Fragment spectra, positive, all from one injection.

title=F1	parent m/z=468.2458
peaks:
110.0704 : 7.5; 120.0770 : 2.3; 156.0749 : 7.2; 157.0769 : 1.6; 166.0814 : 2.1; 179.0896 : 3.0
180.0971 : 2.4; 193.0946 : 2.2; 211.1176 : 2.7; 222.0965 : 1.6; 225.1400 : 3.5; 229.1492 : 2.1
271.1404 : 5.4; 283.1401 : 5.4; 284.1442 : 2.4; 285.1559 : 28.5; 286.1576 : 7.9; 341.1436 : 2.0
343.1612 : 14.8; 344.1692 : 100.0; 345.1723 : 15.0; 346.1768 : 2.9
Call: Tentative composition C26H34N3O5+. Possibly formed in the source. Estimated probability 0.63. Elutes at 4.2 min.
Fragment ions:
m/z 110.0704 C5H8N3+
m/z 156.0749 C6H10N3O2+
m/z 285.1559 C14H23NO5+•
m/z 343.1612 C19H23N2O4+ (C7H11NO lost)
m/z 344.1692 C19H24N2O4+•

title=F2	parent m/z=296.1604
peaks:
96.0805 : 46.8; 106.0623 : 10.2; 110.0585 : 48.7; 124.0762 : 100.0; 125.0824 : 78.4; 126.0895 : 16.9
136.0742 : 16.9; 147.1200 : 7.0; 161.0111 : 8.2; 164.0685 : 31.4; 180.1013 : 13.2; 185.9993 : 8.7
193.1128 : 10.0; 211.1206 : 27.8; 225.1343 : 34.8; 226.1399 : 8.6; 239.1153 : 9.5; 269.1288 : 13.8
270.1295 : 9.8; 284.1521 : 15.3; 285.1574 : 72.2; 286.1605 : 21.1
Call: Low-mass fragments fit 96.0805 C6H10N+. Elutes at 4.4 min.

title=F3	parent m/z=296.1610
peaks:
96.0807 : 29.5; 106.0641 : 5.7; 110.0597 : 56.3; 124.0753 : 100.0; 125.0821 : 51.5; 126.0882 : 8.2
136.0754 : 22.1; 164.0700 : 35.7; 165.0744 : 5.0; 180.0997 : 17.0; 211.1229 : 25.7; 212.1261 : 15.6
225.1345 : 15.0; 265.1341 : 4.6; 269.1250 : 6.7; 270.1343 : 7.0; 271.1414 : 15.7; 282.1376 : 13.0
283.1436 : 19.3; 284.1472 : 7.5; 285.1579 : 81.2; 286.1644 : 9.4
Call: Low-mass fragments fit 136.0754 C8H10NO+, 106.0641 C7H8N+, 96.0807 C6H10N+. Elutes at 4.4 min.

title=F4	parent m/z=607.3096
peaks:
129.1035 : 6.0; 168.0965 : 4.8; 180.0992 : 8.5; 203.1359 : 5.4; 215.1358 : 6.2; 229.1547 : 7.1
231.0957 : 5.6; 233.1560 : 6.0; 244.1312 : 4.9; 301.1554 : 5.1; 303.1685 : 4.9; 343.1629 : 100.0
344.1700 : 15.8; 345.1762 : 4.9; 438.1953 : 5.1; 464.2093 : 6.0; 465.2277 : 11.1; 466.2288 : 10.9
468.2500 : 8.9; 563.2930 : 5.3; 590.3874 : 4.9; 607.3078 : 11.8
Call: Tentative composition C33H43N4O7+. Estimated probability 0.73. Elutes at 4.0 min.
Fragment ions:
m/z 168.0965 C4H14N3O4+
m/z 229.1547 C11H21N2O3+
m/z 231.0957 C9H15N2O5+
m/z 244.1312 C15H18NO2+
m/z 303.1685 C17H23N2O3+
m/z 343.1629 C19H23N2O4+
m/z 344.1700 C16H26NO7+
m/z 466.2288 C26H32N3O5+ (C7H11NO2 lost)
m/z 607.3078 precursor

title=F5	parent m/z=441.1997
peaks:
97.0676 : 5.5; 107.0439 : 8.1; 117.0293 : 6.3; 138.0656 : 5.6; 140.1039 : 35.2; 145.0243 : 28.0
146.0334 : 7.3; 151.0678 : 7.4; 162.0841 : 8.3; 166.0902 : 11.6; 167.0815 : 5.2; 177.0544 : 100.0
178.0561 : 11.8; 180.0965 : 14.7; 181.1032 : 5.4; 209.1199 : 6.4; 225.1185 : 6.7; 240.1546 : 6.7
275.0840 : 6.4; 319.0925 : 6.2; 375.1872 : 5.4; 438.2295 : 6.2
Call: Tentatively Diferuloyl putrescine, COc1cc(C=CC(=O)NCCCCNC(=O)C=Cc2ccc(O)c(OC)c2)ccc1O or a related isomer (C24H28N2O6, [M+H]+). Estimated probability 0.61. Elutes at 4.3 min.
Fragment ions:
m/z 107.0439 C2H7N2O3+
m/z 117.0293 C3H5N2O3+
m/z 145.0243 C4H5N2O4+
m/z 167.0815 C8H11N2O2+
m/z 177.0544 C10H9O3+
m/z 319.0925 C15H15N2O6+ (C9H14 lost)
m/z 375.1872 C20H27N2O5+ (C4H2O lost)
Structure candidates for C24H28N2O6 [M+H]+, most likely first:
Diferuloyl putrescine, COc1cc(C=CC(=O)NCCCCNC(=O)C=Cc2ccc(O)c(OC)c2)ccc1O: 45%
other: 55%

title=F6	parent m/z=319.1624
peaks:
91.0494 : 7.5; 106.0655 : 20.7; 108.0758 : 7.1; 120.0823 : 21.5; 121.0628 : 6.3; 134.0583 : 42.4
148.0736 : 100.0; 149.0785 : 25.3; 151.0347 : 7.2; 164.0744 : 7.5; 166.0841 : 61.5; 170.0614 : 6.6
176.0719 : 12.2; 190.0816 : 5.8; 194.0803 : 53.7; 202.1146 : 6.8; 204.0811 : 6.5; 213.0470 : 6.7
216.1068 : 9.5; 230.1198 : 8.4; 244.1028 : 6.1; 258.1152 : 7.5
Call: The ion is C17H23N2O4+. A better scan would help confirm this. Elutes at 4.2 min.

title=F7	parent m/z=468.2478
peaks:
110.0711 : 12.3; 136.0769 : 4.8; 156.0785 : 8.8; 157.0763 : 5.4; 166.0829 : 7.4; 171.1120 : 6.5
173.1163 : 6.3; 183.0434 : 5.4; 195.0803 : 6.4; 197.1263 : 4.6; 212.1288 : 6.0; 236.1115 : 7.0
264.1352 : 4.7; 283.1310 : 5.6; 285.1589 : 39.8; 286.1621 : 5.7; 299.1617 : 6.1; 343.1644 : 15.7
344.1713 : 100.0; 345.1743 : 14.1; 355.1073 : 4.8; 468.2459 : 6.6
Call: Tentative composition C26H34N3O5+. A better scan would help confirm this. Estimated probability 0.69. Elutes at 4.1 min.
Fragment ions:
m/z 110.0711 C5H8N3+
m/z 157.0763 C10H9N2+
m/z 171.1120 C8H15N2O2+
m/z 173.1163 C9H17O3+
m/z 183.0434 C12H7O2+
m/z 195.0803 C14H11O+
m/z 197.1263 C10H17N2O2+
m/z 264.1352 C18H18NO+
m/z 283.1310 C18H19O3+ (C8H15N3O2 lost)
m/z 285.1589 C17H21N2O2+ (C9H13NO3 lost)
m/z 299.1617 C19H23O3+ (C7H11N3O2 lost)
m/z 343.1644 C19H23N2O4+ (C7H11NO lost)
m/z 344.1713 C19H24N2O4+•
m/z 468.2459 precursor

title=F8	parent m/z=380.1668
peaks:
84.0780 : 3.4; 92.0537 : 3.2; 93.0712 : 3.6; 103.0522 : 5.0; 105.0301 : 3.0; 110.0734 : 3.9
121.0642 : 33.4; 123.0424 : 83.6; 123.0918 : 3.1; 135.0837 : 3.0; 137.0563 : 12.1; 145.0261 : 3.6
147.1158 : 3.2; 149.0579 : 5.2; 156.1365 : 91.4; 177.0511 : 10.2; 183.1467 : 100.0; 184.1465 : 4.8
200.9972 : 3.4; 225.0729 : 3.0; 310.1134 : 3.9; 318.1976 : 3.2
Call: Tentative composition C19H26NO7+. Estimated probability 0.55. Elutes at 4.0 min.
Fragment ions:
m/z 121.0642 C8H9O+
m/z 123.0424 C7H7O2+
m/z 149.0579 C9H9O2+
m/z 156.1365 C9H18NO+

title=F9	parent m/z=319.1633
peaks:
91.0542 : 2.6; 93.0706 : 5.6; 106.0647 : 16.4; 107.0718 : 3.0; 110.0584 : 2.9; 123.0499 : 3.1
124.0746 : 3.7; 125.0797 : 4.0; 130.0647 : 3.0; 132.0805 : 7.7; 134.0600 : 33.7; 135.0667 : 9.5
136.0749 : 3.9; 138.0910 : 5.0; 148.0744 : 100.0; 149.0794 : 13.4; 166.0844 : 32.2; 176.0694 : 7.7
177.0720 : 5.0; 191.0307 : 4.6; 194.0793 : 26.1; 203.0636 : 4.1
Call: Likely formula C17H22N2O4 ([M+H]+, ion C17H23N2O4+). Estimated probability 0.85. Elutes at 4.2 min.
Fragment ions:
m/z 106.0647 C7H8N+
m/z 132.0805 C9H10N+ (C8H13NO4 lost)
m/z 134.0600 C8H8NO+ (C9H15NO3 lost)
m/z 138.0910 C8H12NO+ (C9H11NO3 lost)
m/z 148.0744 C9H10NO+ (C8H13NO3 lost)
m/z 166.0844 C9H12NO2+ (C8H11NO2 lost)
m/z 176.0694 C10H10NO2+ (C7H13NO2 lost)
m/z 194.0793 C10H12NO3+ (C7H11NO lost)

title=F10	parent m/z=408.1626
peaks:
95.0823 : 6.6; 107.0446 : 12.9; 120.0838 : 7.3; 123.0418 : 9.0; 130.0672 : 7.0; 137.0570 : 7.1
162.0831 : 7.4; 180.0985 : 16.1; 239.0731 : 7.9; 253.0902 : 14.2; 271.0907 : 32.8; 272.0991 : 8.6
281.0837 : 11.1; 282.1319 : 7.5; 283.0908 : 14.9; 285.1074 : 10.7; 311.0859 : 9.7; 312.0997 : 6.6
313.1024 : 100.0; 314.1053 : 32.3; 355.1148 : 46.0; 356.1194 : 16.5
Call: Tentative composition C20H26NO8+. A better scan would help confirm this. Much of the strong signal is not assigned to this ion. Elutes at 4.2 min.

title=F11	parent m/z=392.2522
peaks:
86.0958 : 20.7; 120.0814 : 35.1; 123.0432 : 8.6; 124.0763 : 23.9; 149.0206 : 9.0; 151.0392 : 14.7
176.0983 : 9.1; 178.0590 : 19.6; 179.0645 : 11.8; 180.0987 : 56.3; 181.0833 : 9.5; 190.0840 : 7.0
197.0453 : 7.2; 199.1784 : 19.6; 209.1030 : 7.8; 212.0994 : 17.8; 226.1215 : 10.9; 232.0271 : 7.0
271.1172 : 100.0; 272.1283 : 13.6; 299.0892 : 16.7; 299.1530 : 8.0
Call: Tentative composition C21H34N3O4+. A better scan would help confirm this. Elutes at 4.0 min.

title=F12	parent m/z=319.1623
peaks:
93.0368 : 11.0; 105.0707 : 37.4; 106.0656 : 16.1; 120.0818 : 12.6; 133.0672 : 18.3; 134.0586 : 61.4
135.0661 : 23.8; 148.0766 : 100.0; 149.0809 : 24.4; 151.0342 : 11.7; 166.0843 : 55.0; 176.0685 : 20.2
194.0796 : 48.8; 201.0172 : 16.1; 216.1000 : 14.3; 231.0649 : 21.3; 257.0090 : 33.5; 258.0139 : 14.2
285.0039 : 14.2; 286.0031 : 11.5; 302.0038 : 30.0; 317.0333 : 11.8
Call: The ion is C17H23N2O4+. A better scan would help confirm this. Elutes at 4.1 min.

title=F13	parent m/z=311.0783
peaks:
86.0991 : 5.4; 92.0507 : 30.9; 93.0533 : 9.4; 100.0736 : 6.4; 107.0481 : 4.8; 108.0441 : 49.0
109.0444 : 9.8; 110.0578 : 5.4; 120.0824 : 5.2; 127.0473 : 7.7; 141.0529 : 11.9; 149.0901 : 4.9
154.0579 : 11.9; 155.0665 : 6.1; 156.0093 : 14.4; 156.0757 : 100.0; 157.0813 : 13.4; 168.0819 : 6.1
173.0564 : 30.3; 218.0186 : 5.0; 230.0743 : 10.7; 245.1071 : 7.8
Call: [M+H]+ of C12H14N4O4S, probably Sulfadimethoxine, COc1cc(NS(=O)(=O)c2ccc(N)cc2)nc(OC)n1. Estimated probability 0.75. Elutes at 4.3 min.
Fragment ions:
m/z 107.0481 C7H7O+
m/z 108.0441 C6H6NO+
m/z 156.0093 C4H4N4OS+•
m/z 156.0757 C6H10N3O2+ from *Nc1cc(OC)nc(OC)n1
m/z 173.0564 C9H7N3O+•
Structure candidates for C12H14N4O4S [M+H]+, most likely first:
Sulfadimethoxine, COc1cc(NS(=O)(=O)c2ccc(N)cc2)nc(OC)n1: 75%
sulphamoprine, COc1cc(OC)nc(NS(=O)(=O)c2ccc(N)cc2)n1: 9%
Sulfadoxine, COc1ncnc(NS(=O)(=O)c2ccc(N)cc2)c1OC: 5%
other: 11%

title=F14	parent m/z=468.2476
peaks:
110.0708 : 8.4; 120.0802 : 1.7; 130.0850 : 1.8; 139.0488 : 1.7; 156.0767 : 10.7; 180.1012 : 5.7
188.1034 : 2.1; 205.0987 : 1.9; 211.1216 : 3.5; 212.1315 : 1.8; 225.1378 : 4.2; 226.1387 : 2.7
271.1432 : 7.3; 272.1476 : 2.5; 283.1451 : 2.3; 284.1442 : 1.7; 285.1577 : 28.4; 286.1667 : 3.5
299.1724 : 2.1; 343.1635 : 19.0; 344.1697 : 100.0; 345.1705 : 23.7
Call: Tentative composition C26H34N3O5+. This spectrum alone may not be enough to confirm it. Estimated probability 0.62. Elutes at 4.2 min.
Fragment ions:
m/z 110.0708 C5H8N3+
m/z 156.0767 C6H10N3O2+
m/z 180.1012 C10H14NO2+
m/z 225.1378 C15H17N2+
m/z 271.1432 C16H19N2O2+ (C10H15NO3 lost)
m/z 285.1577 C17H21N2O2+ (C9H13NO3 lost)
m/z 343.1635 C19H23N2O4+ (C7H11NO lost)
m/z 344.1697 C19H24N2O4+•

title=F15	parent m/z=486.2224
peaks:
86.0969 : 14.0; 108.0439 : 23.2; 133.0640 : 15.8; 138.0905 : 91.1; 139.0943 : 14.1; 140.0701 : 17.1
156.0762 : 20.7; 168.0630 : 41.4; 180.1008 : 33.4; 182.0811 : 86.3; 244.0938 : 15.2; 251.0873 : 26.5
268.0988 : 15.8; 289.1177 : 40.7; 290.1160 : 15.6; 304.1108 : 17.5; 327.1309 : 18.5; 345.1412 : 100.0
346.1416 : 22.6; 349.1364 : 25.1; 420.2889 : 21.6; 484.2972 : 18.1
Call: Low-mass fragments fit 86.0969 C5H12N+. Elutes at 4.1 min.

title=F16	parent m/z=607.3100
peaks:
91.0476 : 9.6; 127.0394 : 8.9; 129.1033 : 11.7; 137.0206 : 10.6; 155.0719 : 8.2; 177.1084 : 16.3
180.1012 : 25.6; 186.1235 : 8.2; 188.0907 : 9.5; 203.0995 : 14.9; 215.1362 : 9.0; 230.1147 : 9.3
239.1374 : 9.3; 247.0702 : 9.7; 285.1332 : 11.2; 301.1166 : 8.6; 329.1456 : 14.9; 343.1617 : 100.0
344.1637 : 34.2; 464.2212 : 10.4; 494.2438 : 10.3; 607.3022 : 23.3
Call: Tentative composition C33H43N4O7+. A better scan would help confirm this. Estimated probability 0.72. Elutes at 4.0 min.
Fragment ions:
m/z 127.0394 C6H7O3+
m/z 137.0206 C5H3N3O2+•
m/z 180.1012 C10H14NO2+
m/z 186.1235 C8H16N3O2+
m/z 188.0907 C8H14NO4+
m/z 239.1374 C12H19N2O3+
m/z 247.0702 C12H11N2O4+
m/z 301.1166 C16H17N2O4+
m/z 464.2212 C31H30NO3+ (C2H13N3O4 lost)
m/z 494.2438 C31H32N3O3+ (C2H11NO4 lost)
m/z 607.3022 precursor

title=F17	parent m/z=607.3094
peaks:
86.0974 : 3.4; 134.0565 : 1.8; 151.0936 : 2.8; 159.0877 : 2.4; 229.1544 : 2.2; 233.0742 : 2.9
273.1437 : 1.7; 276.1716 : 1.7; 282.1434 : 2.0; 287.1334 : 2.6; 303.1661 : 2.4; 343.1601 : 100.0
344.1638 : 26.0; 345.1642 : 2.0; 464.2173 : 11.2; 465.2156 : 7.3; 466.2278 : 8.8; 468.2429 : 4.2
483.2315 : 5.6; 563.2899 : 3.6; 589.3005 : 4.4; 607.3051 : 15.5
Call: Likely formula C33H42N4O7 ([M+H]+, ion C33H43N4O7+). A better scan would help confirm this. Estimated probability 0.79. Elutes at 4.1 min.
Fragment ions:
m/z 343.1601 C14H23N4O6+
m/z 465.2156 C30H29N2O3+ (C3H14N2O4 lost)
m/z 589.3005 C33H41N4O6+ (H2O lost)
m/z 607.3051 precursor

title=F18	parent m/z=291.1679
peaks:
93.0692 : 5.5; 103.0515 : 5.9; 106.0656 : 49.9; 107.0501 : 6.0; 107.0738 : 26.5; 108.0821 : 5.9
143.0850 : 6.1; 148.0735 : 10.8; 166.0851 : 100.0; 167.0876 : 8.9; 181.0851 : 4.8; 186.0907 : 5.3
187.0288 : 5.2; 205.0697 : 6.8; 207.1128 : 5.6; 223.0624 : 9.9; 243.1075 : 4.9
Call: Low-mass fragments fit 143.0850 C11H11+, 106.0656 C7H8N+, 93.0692 C7H9+. Ranked ion formulas (unconfirmed): C16H23N2O3+ 0.46. Elutes at 4.4 min.

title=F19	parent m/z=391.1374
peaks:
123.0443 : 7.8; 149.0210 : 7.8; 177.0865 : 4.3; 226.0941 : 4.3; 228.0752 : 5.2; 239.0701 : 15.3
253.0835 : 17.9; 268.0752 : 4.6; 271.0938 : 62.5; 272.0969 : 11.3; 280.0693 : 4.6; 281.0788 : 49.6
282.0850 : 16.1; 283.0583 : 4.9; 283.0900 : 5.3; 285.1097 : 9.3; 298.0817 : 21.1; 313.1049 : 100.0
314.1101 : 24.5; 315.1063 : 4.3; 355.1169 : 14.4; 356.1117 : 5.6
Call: Likely formula C20H22O8 ([M+H]+, ion C20H23O8+). Estimated probability 0.79. Elutes at 4.2 min.
Fragment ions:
m/z 123.0443 C7H7O2+
m/z 239.0701 C15H11O3+ (C5H12O5 lost)
m/z 253.0835 C16H13O3+ (C4H10O5 lost)
m/z 271.0938 C16H15O4+ (C4H8O4 lost)
m/z 281.0788 C17H13O4+ (C3H10O4 lost)
m/z 285.1097 C17H17O4+ (C3H6O4 lost)
m/z 298.0817 C17H14O5+•
m/z 313.1049 C18H17O5+ (C2H6O3 lost)
m/z 315.1063 C14H19O8+ (C6H4 lost)
m/z 355.1169 C20H19O6+ (2 H2O lost)
Structure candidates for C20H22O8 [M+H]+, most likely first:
COc1cc(CCC(=O)O)cc(-c2cc(CCC(=O)O)cc(OC)c2O)c1O: 29%
COc1ccc(-c2c(CCC(=O)O)cc(OC)c(OC)c2OC)c(C(=O)O)c1: 4%
other: 67%

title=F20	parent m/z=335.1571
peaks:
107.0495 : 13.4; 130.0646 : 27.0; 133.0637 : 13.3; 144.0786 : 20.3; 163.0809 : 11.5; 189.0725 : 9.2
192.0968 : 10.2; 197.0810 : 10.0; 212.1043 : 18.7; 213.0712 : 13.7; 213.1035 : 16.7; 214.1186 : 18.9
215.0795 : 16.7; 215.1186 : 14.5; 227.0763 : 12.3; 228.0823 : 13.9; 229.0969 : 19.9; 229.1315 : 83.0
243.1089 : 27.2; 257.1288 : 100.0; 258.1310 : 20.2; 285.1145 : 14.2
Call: Low-mass fragments fit 130.0646 C9H8N+, 107.0495 C7H7O+. Elutes at 4.2 min.

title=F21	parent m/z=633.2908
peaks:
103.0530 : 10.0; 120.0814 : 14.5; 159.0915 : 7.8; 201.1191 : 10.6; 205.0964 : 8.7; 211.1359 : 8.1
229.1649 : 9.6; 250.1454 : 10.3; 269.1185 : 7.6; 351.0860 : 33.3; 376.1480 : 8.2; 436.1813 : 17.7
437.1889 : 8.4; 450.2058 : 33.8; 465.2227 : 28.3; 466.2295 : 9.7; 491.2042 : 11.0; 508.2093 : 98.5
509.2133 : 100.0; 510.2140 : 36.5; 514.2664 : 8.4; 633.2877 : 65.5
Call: Tentative composition C34H41N4O8+. Estimated probability 0.59. Elutes at 4.3 min.
Fragment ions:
m/z 103.0530 C8H7+
m/z 159.0915 C10H11N2+
m/z 205.0964 C11H13N2O2+
m/z 229.1649 C10H21N4O2+
m/z 250.1454 C17H18N2+•
m/z 351.0860 C20H15O6+
m/z 376.1480 C18H22N3O6+
m/z 450.2058 C30H28NO3+ (C4H13N3O5 lost)
m/z 466.2295 C26H32N3O5+ (C8H9NO3 lost)
m/z 491.2042 C29H31O7+ (C5H10N4O lost)
m/z 508.2093 C32H30NO5+ (C2H11N3O3 lost)
m/z 509.2133 C29H33O8+ (C5H8N4 lost)
m/z 514.2664 C31H36N3O4+ (C3H5NO4 lost)
m/z 633.2877 precursor

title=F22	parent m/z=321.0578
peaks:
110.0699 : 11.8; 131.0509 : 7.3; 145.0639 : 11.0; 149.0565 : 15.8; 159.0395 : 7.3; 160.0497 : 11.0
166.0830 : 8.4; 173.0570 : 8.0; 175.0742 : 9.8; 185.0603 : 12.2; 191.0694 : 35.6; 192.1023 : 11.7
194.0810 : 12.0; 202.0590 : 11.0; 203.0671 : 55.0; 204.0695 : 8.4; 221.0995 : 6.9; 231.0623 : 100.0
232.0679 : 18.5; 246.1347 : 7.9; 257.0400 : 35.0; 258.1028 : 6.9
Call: Tentatively alternarian acid, COc1cc(O)c(C(=O)O)c(-c2c(C)cc(C(=O)O)oc2=O)c1 (C15H12O8, [M+H]+). Much of the strong signal is not assigned to this ion. Elutes at 4.0 min.

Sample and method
Organisms in the study include: Homo sapiens, Bacteria
Acquired on: Orbitrap Fusion
Preparation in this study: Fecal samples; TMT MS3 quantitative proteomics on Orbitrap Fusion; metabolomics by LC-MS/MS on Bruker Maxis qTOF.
Data set: UC Severity Multiomics MSV000082094
